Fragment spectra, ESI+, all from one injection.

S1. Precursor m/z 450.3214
[149.1323,234] C11H17+
[158.0804,338] C7H12NO3+
[159.1159,280] C12H15+
[161.1323,324] C12H17+
[175.1489,364]
[187.1470,219] C14H19+
[189.1642,206]
[201.1624,419] C15H21+
[215.1785,316] C16H23+
[229.1595,181]
[238.1426,184] C13H20NO3+
[254.2018,216] C19H26+•
[321.2566,483] C24H33+
[339.2667,868] C24H35O+
[340.2724,235]
[399.3239,180]
[414.3007,999]
[415.3040,366]
Which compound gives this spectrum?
Ion formula C26H44NO5+; adduct and structure open. Class: Steroids and steroid derivatives. Eluted at 5.3 min.

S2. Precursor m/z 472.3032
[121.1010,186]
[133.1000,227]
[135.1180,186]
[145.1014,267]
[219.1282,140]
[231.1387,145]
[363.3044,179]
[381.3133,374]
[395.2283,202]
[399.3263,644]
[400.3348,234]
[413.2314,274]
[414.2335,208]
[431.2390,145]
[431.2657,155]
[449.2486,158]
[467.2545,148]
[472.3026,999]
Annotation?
Ion formula C26H43NNaO5+; adduct and structure open. A better scan would help confirm this. Eluted at 5.3 min.

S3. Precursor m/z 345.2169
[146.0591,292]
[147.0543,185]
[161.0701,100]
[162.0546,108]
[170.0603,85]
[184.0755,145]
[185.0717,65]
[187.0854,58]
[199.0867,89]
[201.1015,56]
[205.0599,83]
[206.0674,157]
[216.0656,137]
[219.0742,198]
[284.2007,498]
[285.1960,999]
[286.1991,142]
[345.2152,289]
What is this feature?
C20H29N2O3+; most likely C20H28N2O3 as [M+H]+. No structure assigned. Eluted at 5.3 min.

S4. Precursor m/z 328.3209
[170.1498,32]
[186.2206,113] C12H28N+
[188.1641,168] C10H22NO2+
[315.1824,16]
[328.3204,999] C20H42NO2+ (precursor)
Best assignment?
C20H42NO2+; most likely C20H42NO2 as [M]+. No structure assigned. Eluted at 5.3 min.
Candidates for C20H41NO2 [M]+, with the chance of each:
  8-[decyl(dimethyl)azaniumyl]octanoate, CCCCCCCCCC[N+](C)(C)CCCCCCCC(=O)[O-] 0.18
  other 0.82

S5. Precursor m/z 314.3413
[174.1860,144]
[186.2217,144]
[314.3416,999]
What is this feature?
Ion formula probably C20H44NO+. Eluted at 5.4 min.

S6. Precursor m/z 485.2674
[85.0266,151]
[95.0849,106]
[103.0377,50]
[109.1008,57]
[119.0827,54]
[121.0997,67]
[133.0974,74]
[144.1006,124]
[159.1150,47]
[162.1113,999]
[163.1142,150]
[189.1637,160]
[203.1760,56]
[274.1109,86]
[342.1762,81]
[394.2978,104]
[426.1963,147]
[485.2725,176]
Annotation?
Small ions: 121.0997 C9H13+, 109.1008 C8H13+, 95.0849 C7H11+. Eluted at 5.4 min.

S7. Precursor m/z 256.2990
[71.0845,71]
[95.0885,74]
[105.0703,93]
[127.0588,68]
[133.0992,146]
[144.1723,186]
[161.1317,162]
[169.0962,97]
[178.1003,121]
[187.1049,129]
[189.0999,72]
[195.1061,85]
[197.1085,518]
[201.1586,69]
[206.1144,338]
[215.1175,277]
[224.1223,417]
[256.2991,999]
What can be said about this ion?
Ion formula C17H38N+; adduct and structure open. A better scan would help confirm this. Some main peaks are unassigned, so the spectrum may be mixed. Eluted at 5.5 min.

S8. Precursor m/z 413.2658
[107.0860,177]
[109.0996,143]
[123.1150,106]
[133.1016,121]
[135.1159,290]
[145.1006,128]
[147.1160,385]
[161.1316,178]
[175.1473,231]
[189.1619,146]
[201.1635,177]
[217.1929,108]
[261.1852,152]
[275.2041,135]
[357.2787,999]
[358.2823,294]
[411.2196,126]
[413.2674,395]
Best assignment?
Ion formula C24H38NaO4+; adduct and structure open. A better scan would help confirm this. Eluted at 5.6 min.

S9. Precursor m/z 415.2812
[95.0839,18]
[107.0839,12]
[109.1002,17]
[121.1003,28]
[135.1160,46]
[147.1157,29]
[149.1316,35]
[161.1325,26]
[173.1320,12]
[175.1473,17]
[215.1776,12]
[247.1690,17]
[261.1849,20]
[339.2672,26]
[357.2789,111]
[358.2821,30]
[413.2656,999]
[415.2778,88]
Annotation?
Ion formula C24H40NaO4+; adduct and structure open. Eluted at 5.6 min.

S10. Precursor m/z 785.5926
[145.1003,32]
[215.1784,39]
[247.1677,39]
[309.2573,453] C23H33+
[310.2607,158]
[337.2517,174] C24H33O+
[338.2556,59]
[339.2677,117] C24H35O+
[355.2628,733] C24H35O2+
[356.2661,244]
[357.2781,772] C24H37O2+
[358.2814,204]
[359.2827,33]
[373.2733,999] C24H37O3+
[374.2768,326]
[375.2848,94]
[391.2840,447]
[392.2879,141]
What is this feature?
Ion formula probably C48H81O8+. Eluted at 5.6 min.

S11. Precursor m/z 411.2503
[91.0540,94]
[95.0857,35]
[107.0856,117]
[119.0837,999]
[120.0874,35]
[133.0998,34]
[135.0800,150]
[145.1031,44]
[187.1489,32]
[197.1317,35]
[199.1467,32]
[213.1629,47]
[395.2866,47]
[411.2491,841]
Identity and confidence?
Ion formula probably C24H36NaO4+. A better scan would help confirm this. Eluted at 5.7 min.

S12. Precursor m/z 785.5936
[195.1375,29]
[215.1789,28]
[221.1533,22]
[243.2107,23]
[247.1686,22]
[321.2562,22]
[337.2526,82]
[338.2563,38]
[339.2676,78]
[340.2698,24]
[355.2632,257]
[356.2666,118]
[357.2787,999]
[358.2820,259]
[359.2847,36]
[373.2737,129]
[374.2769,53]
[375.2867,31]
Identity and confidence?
Ion formula C48H81O8+; adduct and structure open. Another ion of the same compound would help confirm this. Eluted at 5.9 min.

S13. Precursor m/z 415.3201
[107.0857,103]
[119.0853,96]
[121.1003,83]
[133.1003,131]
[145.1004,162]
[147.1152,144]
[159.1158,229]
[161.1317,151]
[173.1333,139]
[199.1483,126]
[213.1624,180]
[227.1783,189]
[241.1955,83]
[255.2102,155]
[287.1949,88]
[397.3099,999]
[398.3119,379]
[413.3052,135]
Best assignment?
Ion formula C27H43O3+; adduct and structure open. Eluted at 6.0 min.

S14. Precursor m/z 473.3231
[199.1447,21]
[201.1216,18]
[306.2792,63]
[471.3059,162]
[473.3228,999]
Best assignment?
Ion formula probably C27H46NaO5+. Eluted at 6.0 min.

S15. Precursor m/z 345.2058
[119.0845,300] C9H11+
[123.0434,202] C7H7O2+
[161.0953,140] C11H13O+
[187.0742,310] C12H11O2+
[193.1216,996] C12H17O2+
[194.1246,109]
[207.1381,150]
[217.1221,232] C14H17O2+
[229.1227,210]
[231.1382,240]
[233.1525,125] C15H21O2+
[235.1682,101] C15H23O2+
[243.1385,124]
[257.1526,203] C17H21O2+ loss of C4H8O2
[299.2004,999]
[300.2042,158]
[327.1949,557] C21H27O3+ loss of H2O
[345.2048,154] C21H29O4+ (precursor)
What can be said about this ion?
Tentatively 11-Nor-9-carboxy-.DELTA.9-THC, CCCCCc1cc(O)c2c(c1)OC(C)(C)C1CCC(C(=O)O)=CC21 (C21H28O4, [M+H]+). Eluted at 6.5 min.
Candidates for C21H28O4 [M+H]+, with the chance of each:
  11-Nor-9-carboxy-.DELTA.9-THC, CCCCCc1cc(O)c2c(c1)OC(C)(C)C1CCC(C(=O)O)=CC21 0.63
  C=C(C)C1CCC(C(=O)O)=CC1c1c(O)cc(CCCCC)cc1O 0.14
  other 0.23

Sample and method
Source: Homo sapiens
Acquired on: maXis
Preparation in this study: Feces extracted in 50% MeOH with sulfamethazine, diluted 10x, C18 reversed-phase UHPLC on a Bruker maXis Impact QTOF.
Sample: clinical group: HIV infection with opioid and methamphetamine addiction; treatment: no buffer; method: C18 RP-UHPLC, Bruker maXis Impact; material: feces; extract: 50% methanol
Title: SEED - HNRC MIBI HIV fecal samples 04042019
